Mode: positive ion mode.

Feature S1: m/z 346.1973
(229.118,10) = C10H17N2O4+
(215.139,18) = C10H19N2O3+
(201.123,83) = C9H17N2O3+
(199.180,18) = C11H23N2O+
(186.123,24) = C8H16N3O2+
(141.102,17) = C7H13N2O+
(104.053,5)
(86.096,100) = C5H12N+
(72.081,22) = C4H10N+
(70.065,20) = C4H8N+
Assignment: Tentatively Asp-Leu-Val, CC(C)CC(NC(=O)C(N)CC(=O)O)C(=O)NC(C(=O)O)C(C)C or a related isomer (C15H27N3O6, [M+H]+). Estimated probability 0.52. Elutes at 2.1 min.
Structure candidates for C15H27N3O6 [M+H]+, most likely first: 8% Asp-Leu-Val, CC(C)CC(NC(=O)C(N)CC(=O)O)C(=O)NC(C(=O)O)C(C)C | 7% Asp-Ile-Val, CCC(C)C(NC(=O)C(N)CC(=O)O)C(=O)NC(C(=O)O)C(C)C | 85% other

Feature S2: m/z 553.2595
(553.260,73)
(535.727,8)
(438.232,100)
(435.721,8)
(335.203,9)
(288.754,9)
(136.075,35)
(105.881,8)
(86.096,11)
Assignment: Low-mass fragments fit 136.075 C8H10NO+, 86.096 C5H12N+. No confident formula. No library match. Elutes at 2.1 min.

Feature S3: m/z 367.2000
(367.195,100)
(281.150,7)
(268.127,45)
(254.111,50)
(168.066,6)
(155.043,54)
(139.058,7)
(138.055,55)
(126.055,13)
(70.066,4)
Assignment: Low-mass fragments fit 168.066 C8H10NO3+, 138.055 C7H8NO2+, 126.055 C6H8NO2+, 70.066 C4H8N+. No confident formula. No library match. Elutes at 2.1 min.

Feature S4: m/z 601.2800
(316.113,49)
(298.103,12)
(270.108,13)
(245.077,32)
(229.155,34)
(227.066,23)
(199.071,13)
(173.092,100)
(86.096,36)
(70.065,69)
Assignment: Low-mass fragments fit 173.092 C7H13N2O3+, 86.096 C5H12N+, 70.065 C4H8N+. No confident formula. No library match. Elutes at 2.1 min.

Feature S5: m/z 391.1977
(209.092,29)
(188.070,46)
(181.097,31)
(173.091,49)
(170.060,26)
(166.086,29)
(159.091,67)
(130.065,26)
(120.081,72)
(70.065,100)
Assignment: Low-mass fragments fit 173.091 C7H13N2O3+, 159.091 C10H11N2+, 130.065 C9H8N+, 120.081 C8H10N+, 70.065 C4H8N+. Ranked ion formulas (unconfirmed): C19H27N4O5+ (100% of fragment height). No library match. Elutes at 2.1 min.

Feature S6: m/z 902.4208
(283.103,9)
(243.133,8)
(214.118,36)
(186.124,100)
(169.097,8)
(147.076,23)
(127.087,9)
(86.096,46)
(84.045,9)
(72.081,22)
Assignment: Low-mass fragments fit 169.097 C8H13N2O2+, 147.076 C5H11N2O3+, 127.087 C6H11N2O+, 86.096 C5H12N+, 84.045 C4H6NO+, 72.081 C4H10N+. No confident formula. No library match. Elutes at 2.2 min.

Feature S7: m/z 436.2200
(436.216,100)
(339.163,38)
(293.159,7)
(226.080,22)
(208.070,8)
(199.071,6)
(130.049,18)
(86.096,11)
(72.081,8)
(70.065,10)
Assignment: Low-mass fragments fit 130.049 C5H8NO3+, 86.096 C5H12N+, 72.081 C4H10N+, 70.065 C4H8N+. No confident formula. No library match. Elutes at 2.2 min.

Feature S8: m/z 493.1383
(241.082,100) = C10H13N2O5+
(230.077,25) = C8H12N3O5+
(219.059,61) = C11H11N2OS+
(199.071,62) = C8H11N2O4+
(178.032,86) = C9H8NOS+
(130.050,85) = C5H8NO3+
(112.039,34) = C5H6NO2+
(86.096,47) = C5H12N+
(84.044,24) = C4H6NO+
(70.065,50) = C4H8N+
Assignment: C21H25N4O8S+; most likely C21H24N4O8S as [M+H]+. No structure assigned. Estimated probability 0.83. Elutes at 2.2 min.
Structure candidates for C21H24N4O8S [M+H]+, most likely first: 20% CC(=O)NC(CCC(=O)NC(CSc1cc(O)cc2cccnc12)C(=O)NCC(=O)O)C(=O)O (in silico) | 80% other

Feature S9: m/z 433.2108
(218.122,5)
(217.118,99) = C9H17N2O4+
(199.107,7) = C9H15N2O3+
(189.105,19) = C8H17N2OS+
(172.079,7) = C8H14NOS+
(144.084,5) = C7H14NS+
(116.071,2)
(86.096,9) = C5H12N+
(71.069,2)
(70.065,100) = C4H8N+
Assignment: C18H33N4O6S+; most likely C18H32N4O6S as [M+H]+. No structure assigned. Estimated probability 0.73. Elutes at 2.2 min.
Structure candidates for C18H32N4O6S [M+H]+, most likely first: 6% CCC(C)C(NC(=O)C(N)CS)C(=O)N1CCCC1C(=O)NC(C(=O)O)C(C)O (in silico) | 5% CC(C)CC(NC(=O)C(N)CS)C(=O)N1CCCC1C(=O)NC(C(=O)O)C(C)O (in silico) | 89% other

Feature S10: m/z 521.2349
(245.093,30)
(244.108,95) = C13H14N3O2+
(242.113,22) = C10H16N3O4+
(216.113,50) = C12H14N3O+
(187.087,39) = C11H11N2O+
(185.093,31) = C8H13N2O3+
(175.108,24) = C7H15N2O3+
(159.091,100) = C10H11N2+
(132.081,43) = C9H10N+
(130.086,53) = C6H12NO2+
Assignment: Best ion formula, uncertain: C23H33N6O8+. Estimated probability 0.52. Elutes at 2.2 min.

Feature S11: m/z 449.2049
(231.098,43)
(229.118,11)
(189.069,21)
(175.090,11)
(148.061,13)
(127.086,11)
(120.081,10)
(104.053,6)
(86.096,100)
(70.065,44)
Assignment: Low-mass fragments fit 148.061 C5H10NO4+, 127.086 C6H11N2O+, 120.081 C8H10N+, 86.096 C5H12N+, 70.065 C4H8N+. No confident formula. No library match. Elutes at 2.2 min.

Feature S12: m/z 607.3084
(316.186,64) = C14H26N3O5+
(292.128,21)
(275.102,8) = C14H15N2O4+
(211.144,57) = C11H19N2O2+
(187.144,7) = C9H19N2O2+
(183.149,100) = C10H19N2O+
(181.097,36) = C9H13N2O2+
(136.076,96) = C8H10NO+
(86.096,19) = C5H12N+
(70.065,69) = C4H8N+
Assignment: Best ion formula, uncertain: C28H43N6O9+. Estimated probability 0.89. Elutes at 2.2 min.

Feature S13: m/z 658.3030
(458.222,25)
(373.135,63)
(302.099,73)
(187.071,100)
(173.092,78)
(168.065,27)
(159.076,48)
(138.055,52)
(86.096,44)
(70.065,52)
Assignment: Low-mass fragments fit 173.092 C7H13N2O3+, 168.065 C8H10NO3+, 159.076 C6H11N2O3+, 138.055 C7H8NO2+, 86.096 C5H12N+, 70.065 C4H8N+. No confident formula. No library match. Elutes at 2.2 min.

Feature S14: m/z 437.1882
(245.131,17) = C11H21N2O2S+
(233.166,4)
(218.139,4)
(217.157,4)
(217.137,100) = C10H21N2OS+
(217.104,4)
(193.064,7)
(172.115,61) = C9H18NS+
(104.053,34) = C4H10NS+
(86.096,32) = C5H12N+
Assignment: Best ion formula, uncertain: C17H33N4O5S2+. Estimated probability 0.77. Elutes at 2.3 min.

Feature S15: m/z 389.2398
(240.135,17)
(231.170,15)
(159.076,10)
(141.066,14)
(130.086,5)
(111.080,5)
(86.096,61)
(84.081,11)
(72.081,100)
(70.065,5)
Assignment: Low-mass fragments fit 159.076 C6H11N2O3+, 141.066 C6H9N2O2+, 130.086 C6H12NO2+, 111.080 C7H11O+, 86.096 C5H12N+, 84.081 C5H10N+, 72.081 C4H10N+, 70.065 C4H8N+. No confident formula. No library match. Elutes at 2.3 min.

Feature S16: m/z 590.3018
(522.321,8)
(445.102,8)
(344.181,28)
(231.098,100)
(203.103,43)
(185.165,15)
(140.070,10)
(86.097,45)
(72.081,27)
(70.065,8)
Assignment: Low-mass fragments fit 140.070 C7H10NO2+, 86.097 C5H12N+, 72.081 C4H10N+, 70.065 C4H8N+. No confident formula. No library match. Elutes at 2.3 min.

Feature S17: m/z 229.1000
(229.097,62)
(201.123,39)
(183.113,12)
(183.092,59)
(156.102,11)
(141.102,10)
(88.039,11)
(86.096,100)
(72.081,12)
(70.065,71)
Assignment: Low-mass fragments fit 156.102 C8H14NO2+, 141.102 C7H13N2O+, 88.039 C3H6NO2+, 86.096 C5H12N+, 72.081 C4H10N+, 70.065 C4H8N+. No confident formula. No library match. Elutes at 2.3 min.

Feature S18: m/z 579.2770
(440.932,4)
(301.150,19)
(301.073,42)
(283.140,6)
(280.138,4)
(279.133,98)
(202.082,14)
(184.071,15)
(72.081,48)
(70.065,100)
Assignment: Low-mass fragments fit 72.081 C4H10N+, 70.065 C4H8N+. No confident formula. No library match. Elutes at 2.3 min.

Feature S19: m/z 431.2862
(314.134,14)
(296.124,25)
(219.134,13) = C9H19N2O4+
(213.159,17) = C11H21N2O2+
(187.107,16) = C8H15N2O3+
(185.164,24) = C10H21N2O+
(167.082,22) = C8H11N2O2+
(86.096,100) = C5H12N+
(72.081,34) = C4H10N+
(70.065,28) = C4H8N+
Assignment: Best ion formula, uncertain: C20H39N4O6+. This ion alone may not settle the call. Estimated probability 0.90. Elutes at 2.3 min.

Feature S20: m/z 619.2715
(304.151,41)
(288.135,12) = C15H18N3O3+
(203.102,63) = C8H15N2O4+
(185.093,12) = C8H13N2O3+
(132.081,10) = C9H10N+
(106.050,14) = C3H8NO3+
(102.055,15) = C4H8NO2+
(86.097,28) = C5H12N+
(84.044,12) = C4H6NO+
(70.065,100) = C4H8N+
Assignment: Best ion formula, uncertain: C28H39N6O10+. Estimated probability 0.66. Elutes at 2.4 min.
Structure candidates for C28H38N6O10 [M+H]+, most likely first: 8% CC(O)C(NC(=O)C(N)CCC(=O)O)C(=O)NC(Cc1c[nH]c2ccccc12)C(=O)N1CCCC1C(=O)NC(CO)C(=O)O (in silico) | 4% CC(=O)NC(Cc1ccc(O)cc1)C(=O)N1CCCC1C(=O)N1CC(O)CC1C(=O)NCC(=O)NC(C)C(=O)NCC(=O)O | 88% other

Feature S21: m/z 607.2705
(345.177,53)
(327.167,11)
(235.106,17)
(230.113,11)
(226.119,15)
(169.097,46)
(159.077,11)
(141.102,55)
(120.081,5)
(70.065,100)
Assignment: Low-mass fragments fit 169.097 C8H13N2O2+, 159.077 C6H11N2O3+, 141.102 C7H13N2O+, 120.081 C8H10N+, 70.065 C4H8N+. No confident formula. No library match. Elutes at 2.4 min.

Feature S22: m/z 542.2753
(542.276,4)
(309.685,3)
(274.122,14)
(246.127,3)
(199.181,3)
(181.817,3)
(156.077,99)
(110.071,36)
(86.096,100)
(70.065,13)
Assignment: Low-mass fragments fit 156.077 C6H10N3O2+, 110.071 C5H8N3+, 86.096 C5H12N+, 70.065 C4H8N+. No confident formula. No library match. Elutes at 2.4 min.

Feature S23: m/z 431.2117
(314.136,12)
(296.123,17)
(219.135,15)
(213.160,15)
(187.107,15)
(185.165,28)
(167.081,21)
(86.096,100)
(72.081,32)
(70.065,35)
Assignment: Low-mass fragments fit 167.081 C8H11N2O2+, 86.096 C5H12N+, 72.081 C4H10N+, 70.065 C4H8N+. No confident formula. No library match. Elutes at 2.4 min.

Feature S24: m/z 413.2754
(296.123,8)
(201.123,9) = C9H17N2O3+
(199.179,10) = C11H23N2O+
(187.107,100) = C8H15N2O3+
(185.092,7) = C8H13N2O3+
(167.082,9) = C8H11N2O2+
(130.050,7) = C5H8NO3+
(86.096,35) = C5H12N+
(72.081,7) = C4H10N+
(70.065,61) = C4H8N+
Assignment: Tentatively CCC(C)C(NC(=O)C(N)CC(C)C)C(=O)N1CCCC1C(=O)NC(C)C(=O)O or a related isomer (C20H36N4O5, [M+H]+). Estimated probability 0.52. Elutes at 2.4 min.
Structure candidates for C20H36N4O5 [M+H]+, most likely first: 18% CCC(C)C(NC(=O)C(N)CC(C)C)C(=O)N1CCCC1C(=O)NC(C)C(=O)O | 6% CCC(C)C(N)C(=O)NC(C(=O)N1CCCC1C(=O)NC(C)C(=O)O)C(C)CC (in silico) | 76% other

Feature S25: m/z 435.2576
(435.257,100) = precursor
(364.220,31) = C17H31N3NaO4+
(267.168,13) = C12H24N2NaO3+
(215.139,86) = C10H19N2O3+
(193.097,12) = C10H13N2O2+
(138.053,11) = C5H9NNaO2+
(136.076,18) = C8H10NO+
(87.100,4)
(86.096,29) = C5H12N+
(70.065,72) = C4H8N+
Assignment: Tentatively CCC(C)C(NC(=O)C(N)CC(C)C)C(=O)N1CCCC1C(=O)NC(C)C(=O)O or a related isomer (C20H36N4O5, [M+Na]+). This ion alone may not settle the call. Estimated probability 0.52. Elutes at 2.4 min.

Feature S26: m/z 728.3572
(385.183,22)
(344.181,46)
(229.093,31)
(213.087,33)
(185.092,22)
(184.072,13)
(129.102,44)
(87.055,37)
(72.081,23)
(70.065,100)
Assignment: Low-mass fragments fit 129.102 C6H13N2O+, 87.055 C3H7N2O+, 72.081 C4H10N+, 70.065 C4H8N+. No confident formula. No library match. Elutes at 2.4 min.

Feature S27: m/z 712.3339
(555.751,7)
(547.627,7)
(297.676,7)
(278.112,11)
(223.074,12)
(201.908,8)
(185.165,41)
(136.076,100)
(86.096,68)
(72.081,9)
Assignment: Low-mass fragments fit 136.076 C8H10NO+, 86.096 C5H12N+, 72.081 C4H10N+. No confident formula. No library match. Elutes at 2.4 min.

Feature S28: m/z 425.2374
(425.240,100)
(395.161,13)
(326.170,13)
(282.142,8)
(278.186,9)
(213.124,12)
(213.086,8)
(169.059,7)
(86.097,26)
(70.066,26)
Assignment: Low-mass fragments fit 86.097 C5H12N+, 70.066 C4H8N+. No confident formula. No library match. Elutes at 2.4 min.

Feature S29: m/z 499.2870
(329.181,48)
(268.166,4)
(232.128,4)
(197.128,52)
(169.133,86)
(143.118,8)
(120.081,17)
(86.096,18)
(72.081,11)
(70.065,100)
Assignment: Low-mass fragments fit 169.133 C9H17N2O+, 143.118 C7H15N2O+, 120.081 C8H10N+, 86.096 C5H12N+, 72.081 C4H10N+, 70.065 C4H8N+. Ranked ion formulas (unconfirmed): C22H39N6O7+ (91% of fragment height). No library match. Elutes at 2.4 min.

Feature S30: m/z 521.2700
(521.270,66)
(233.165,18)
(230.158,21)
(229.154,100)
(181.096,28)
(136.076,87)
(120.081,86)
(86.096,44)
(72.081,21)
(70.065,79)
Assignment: Low-mass fragments fit 136.076 C8H10NO+, 120.081 C8H10N+, 86.096 C5H12N+, 72.081 C4H10N+, 70.065 C4H8N+. No confident formula. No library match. Elutes at 2.4 min.

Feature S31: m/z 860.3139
(274.092,22) = C11H16NO7+
(204.086,100) = C8H14NO5+
(186.076,63) = C8H12NO4+
(168.066,19) = C8H10NO3+
(144.066,43) = C6H10NO3+
(138.055,49) = C7H8NO2+
(126.055,52) = C6H8NO2+
(96.044,5) = C5H6NO+
(84.044,8) = C4H6NO+
(60.045,6) = C2H6NO+
Assignment: Tentatively CC(=O)NC1C(OCC2OC(O)C(NC(C)=O)C(OC3OC(COC4(C(=O)O)CC(O)C(NC(C)=O)C(C(O)C(O)CO)O4)C(O)C(O)C3O)C2O)OC(CO)C(O)C1O or a related isomer (C33H55N3O24, [M+H-H2O]+). Likely class: Organooxygen compounds. Estimated probability 0.51. Elutes at 2.5 min.

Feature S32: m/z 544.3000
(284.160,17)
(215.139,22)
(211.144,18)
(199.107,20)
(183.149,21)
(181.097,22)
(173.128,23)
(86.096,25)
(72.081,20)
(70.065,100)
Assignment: Low-mass fragments fit 173.128 C8H17N2O2+, 86.096 C5H12N+, 72.081 C4H10N+, 70.065 C4H8N+. Ranked ion formulas (unconfirmed): C29H42N3O7+ (96% of fragment height). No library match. Elutes at 2.5 min.

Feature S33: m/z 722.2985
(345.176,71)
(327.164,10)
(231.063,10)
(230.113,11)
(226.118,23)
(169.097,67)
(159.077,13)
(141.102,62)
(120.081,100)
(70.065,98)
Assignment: Low-mass fragments fit 169.097 C8H13N2O2+, 159.077 C6H11N2O3+, 141.102 C7H13N2O+, 120.081 C8H10N+, 70.065 C4H8N+. No confident formula. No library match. Elutes at 2.5 min.

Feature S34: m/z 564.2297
(231.061,3)
(215.139,3)
(188.111,4)
(187.144,5) = C9H19N2O2+
(187.107,100) = C8H15N2O3+
(185.055,4)
(136.075,4)
(120.081,42) = C8H10N+
(86.096,4) = C5H12N+
(70.065,52) = C4H8N+
Assignment: Best ion formula, uncertain: C25H34N5O10+. Estimated probability 0.59. Elutes at 2.5 min.
Structure candidates for C25H33N5O10 [M+H]+, most likely first: 11% CC(NC(=O)C1CCCN1C(=O)C(Cc1ccccc1)NC(=O)C(CC(=O)O)NC(=O)C(N)CC(=O)O)C(=O)O (in silico) | 89% other

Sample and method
Sample origin: Mus musculus
Mass spectrometer: Q Exactive
Study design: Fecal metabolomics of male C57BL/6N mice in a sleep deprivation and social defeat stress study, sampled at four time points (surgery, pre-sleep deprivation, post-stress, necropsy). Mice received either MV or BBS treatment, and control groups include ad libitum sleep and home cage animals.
Latitude and longitude as deposited: 42.06 N, 87.67 W
Extract: methanol-water (1:1)
Sleep: sleep deprivation
Treatment: MV
Strain: C57BL/6N
Time: necropsy
Material: stool
Method: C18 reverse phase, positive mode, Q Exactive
Dataset: ONR Primary - Stool
